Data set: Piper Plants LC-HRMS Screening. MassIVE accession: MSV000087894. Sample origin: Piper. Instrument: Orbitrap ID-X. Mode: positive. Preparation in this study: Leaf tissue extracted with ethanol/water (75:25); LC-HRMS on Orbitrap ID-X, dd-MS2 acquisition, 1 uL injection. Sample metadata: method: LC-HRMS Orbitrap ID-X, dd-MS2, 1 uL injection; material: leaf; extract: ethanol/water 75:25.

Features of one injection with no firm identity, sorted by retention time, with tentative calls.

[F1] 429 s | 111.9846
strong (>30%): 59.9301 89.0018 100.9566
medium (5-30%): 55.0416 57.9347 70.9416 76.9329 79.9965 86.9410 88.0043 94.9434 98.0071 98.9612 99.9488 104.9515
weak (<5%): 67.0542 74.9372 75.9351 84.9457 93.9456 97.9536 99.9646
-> Reads as inorganic or metal-containing ion. Estimated probability 0.80.

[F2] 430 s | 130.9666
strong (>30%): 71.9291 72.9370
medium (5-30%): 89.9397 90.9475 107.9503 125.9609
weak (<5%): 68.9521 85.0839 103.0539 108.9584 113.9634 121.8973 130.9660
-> Reads as inorganic or metal-containing ion. Estimated probability 0.80.

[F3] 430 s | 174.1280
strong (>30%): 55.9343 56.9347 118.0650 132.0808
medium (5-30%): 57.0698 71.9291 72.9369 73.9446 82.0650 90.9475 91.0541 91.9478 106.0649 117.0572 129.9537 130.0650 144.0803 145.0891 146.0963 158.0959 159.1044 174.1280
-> Ion C12H16N+, likely [M+H]+ of C12H15N; structure open. Estimated probability 0.79.
Candidates for C12H15N [M+H]+, with the chance of each: 2,2,4-Trimethyl-1,2-dihydroquinoline, CC1=CC(C)(C)Nc2ccccc21, p=0.45 | 2,2,3-trimethyl-1H-quinoline, CC1=Cc2ccccc2NC1(C)C, p=0.06 | not listed, p=0.49
Fragment ions: 174.1280 C12H16N+ (precursor) | 159.1044 C11H13N+• | 158.0959 C11H12N+ | 146.0963 C10H12N+ | 145.0891 C10H11N+• | 144.0803 C10H10N+ | 132.0808 C9H10N+ | 130.0650 C9H8N+ | 118.0650 C8H8N+ | 117.0572 C8H7N+• | 106.0649 C7H8N+ | 91.0541 C7H7+ | 82.0650 C5H8N+ | 57.0698 C4H9+

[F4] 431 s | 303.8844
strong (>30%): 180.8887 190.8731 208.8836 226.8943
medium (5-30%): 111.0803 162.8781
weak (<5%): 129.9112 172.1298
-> Reads as inorganic or metal-containing ion. Estimated probability 0.80.

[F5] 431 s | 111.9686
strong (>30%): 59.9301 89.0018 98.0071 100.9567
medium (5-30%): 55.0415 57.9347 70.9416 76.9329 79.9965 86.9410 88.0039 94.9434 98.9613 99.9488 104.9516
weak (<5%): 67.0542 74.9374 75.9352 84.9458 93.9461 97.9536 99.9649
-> Reads as inorganic or metal-containing ion. Estimated probability 0.80.

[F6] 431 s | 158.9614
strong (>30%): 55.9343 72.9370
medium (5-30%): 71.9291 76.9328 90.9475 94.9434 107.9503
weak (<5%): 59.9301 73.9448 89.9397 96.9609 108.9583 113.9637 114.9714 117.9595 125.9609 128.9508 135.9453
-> Reads as inorganic or metal-containing ion. Estimated probability 0.80.

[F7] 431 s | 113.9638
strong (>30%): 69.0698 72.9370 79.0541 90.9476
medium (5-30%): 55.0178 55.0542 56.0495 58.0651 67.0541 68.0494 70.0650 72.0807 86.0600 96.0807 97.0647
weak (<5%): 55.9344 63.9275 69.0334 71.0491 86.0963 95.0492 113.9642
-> No confident match or formula.

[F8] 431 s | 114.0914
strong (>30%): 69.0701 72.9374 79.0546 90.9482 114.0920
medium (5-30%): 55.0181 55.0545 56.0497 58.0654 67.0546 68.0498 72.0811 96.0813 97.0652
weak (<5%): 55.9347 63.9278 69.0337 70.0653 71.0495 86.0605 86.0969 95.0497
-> Ion C6H12NO+, likely [M+H]+ of C6H11NO; structure open. Estimated probability 0.79.
Candidates, with the chance of each: Caprolactam, OC1=NCCCCC1 as [M+H]+, p=0.12 | Aminocaproic acid, NCCCCCC(=O)O as [M+H-H2O]+, p=0.04 | Leucine, CC(C)CC(N)C(=O)O as [M+H-H2O]+, p=0.04 | 3-iminohexan-2-one, CCCC(=N)C(C)=O as [M+H]+, p=0.03 | not listed, p=0.77
Fragment ions: 114.0920 C6H12NO+ (precursor) | 97.0652 C6H9O+ | 96.0813 C6H10N+ | 86.0605 C4H8NO+ | 79.0546 C6H7+ | 72.0811 C4H10N+ | 69.0701 C5H9+ | 68.0498 C4H6N+ | 67.0546 C5H7+ | 58.0654 C3H8N+ | 56.0497 C3H6N+ | 55.0545 C4H7+ | 55.0181 C3H3O+

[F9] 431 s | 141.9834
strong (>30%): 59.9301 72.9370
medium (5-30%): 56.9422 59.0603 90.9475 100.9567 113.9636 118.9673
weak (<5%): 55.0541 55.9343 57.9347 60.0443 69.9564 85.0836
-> Reads as inorganic or metal-containing ion. Estimated probability 0.80.

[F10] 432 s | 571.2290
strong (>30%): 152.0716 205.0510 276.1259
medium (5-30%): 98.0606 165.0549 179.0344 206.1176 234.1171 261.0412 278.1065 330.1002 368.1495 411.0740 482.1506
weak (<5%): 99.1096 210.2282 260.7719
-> Best ion formula, uncertain: C29H35N2O10+. This scan alone may not settle the call.

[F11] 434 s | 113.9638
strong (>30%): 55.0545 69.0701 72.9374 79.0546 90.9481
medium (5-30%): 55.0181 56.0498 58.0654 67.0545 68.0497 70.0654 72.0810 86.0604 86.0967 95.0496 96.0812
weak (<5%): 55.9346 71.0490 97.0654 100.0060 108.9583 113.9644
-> Probably not a sample metabolite as such: iron adduct ion, FeC2H4NO+. This scan alone may not settle the call. Estimated probability 0.95.

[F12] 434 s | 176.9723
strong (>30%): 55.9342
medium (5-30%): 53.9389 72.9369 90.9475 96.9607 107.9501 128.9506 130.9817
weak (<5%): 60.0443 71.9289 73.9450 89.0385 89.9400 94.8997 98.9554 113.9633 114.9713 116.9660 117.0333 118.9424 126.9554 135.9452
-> Reads as inorganic or metal-containing ion. Estimated probability 0.80.

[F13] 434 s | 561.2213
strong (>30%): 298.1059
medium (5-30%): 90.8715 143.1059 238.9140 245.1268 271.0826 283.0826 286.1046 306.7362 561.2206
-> Best ion formula, uncertain: C29H34N2NaO8+. This ion alone may not settle the call. Estimated probability 0.58.
Fragment ions: 561.2206 C29H34N2NaO8+ (precursor) | 298.1059 C15H17NNaO4+ | 286.1046 C14H17NNaO4+ | 245.1268 C12H18N2NaO2+ | 143.1059 C8H15O2+

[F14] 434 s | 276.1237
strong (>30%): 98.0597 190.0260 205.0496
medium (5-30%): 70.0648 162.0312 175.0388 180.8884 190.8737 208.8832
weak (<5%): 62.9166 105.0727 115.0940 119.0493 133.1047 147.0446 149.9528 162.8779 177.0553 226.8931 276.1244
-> Tentatively COc1cc2c(cc1C=CC(=O)N1CCCC1)OCO2 or a related isomer (C15H17NO4, [M+H]+). Estimated probability 0.50.
Candidates for C15H17NO4 [M+H]+, with the chance of each: COc1cc2c(cc1C=CC(=O)N1CCCC1)OCO2, p=0.20 | COc1cc(C=CC(=O)N2CCCC2)cc2c1OCO2, p=0.05 | not listed, p=0.75
Fragment ions: 276.1244 C15H18NO4+ (precursor) | 205.0496 C11H9O4+ | 190.0260 C10H6O4+• | 175.0388 C10H7O3+ | 147.0446 C9H7O2+ | 98.0597 C5H8NO+ | 70.0648 C4H8N+

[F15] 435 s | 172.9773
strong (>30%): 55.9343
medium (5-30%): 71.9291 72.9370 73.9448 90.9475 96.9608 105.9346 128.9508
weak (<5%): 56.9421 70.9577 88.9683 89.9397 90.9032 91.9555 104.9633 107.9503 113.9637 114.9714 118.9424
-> Reads as inorganic or metal-containing ion. Estimated probability 0.80.

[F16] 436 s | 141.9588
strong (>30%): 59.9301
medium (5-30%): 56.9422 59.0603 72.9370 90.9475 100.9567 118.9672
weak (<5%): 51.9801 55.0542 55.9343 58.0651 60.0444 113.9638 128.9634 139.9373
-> Reads as inorganic or metal-containing ion. Estimated probability 0.80.

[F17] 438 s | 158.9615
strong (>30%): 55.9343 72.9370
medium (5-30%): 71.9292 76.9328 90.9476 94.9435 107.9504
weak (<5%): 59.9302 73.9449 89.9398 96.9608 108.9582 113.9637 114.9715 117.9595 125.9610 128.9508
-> Reads as inorganic or metal-containing ion. Estimated probability 0.80.

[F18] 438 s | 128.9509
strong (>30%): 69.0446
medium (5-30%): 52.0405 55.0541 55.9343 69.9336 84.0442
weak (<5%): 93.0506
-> Best ion formula, uncertain: C2H3Cl2O2+. This spectrum alone may not be enough to confirm it. Some main peaks are unassigned, so the spectrum may be mixed.

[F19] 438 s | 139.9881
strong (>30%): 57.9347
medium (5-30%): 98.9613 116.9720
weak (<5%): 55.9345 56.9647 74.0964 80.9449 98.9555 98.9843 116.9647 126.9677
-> Reads as inorganic or metal-containing ion. Estimated probability 0.80.

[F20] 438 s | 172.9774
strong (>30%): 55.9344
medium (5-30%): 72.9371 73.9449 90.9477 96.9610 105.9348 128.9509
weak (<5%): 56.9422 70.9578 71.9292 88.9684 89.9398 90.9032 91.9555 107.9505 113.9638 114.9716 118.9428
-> Reads as inorganic or metal-containing ion. Estimated probability 0.80.

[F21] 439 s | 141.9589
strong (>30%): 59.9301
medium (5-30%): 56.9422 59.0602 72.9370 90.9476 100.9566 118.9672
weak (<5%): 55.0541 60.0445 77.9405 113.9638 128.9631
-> Reads as inorganic or metal-containing ion. Estimated probability 0.80.

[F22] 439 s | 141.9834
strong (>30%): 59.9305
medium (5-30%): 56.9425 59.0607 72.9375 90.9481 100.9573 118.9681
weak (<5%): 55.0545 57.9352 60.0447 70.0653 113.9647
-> Reads as inorganic or metal-containing ion. Estimated probability 0.80.
